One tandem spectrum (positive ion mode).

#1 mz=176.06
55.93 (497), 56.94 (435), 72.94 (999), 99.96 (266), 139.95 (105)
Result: Reads as inorganic or metal-containing ion. A better scan would help confirm this. RT = 0.2 min

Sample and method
Mass spectrometer: ABI Sciex 5600 TripleTOF
Run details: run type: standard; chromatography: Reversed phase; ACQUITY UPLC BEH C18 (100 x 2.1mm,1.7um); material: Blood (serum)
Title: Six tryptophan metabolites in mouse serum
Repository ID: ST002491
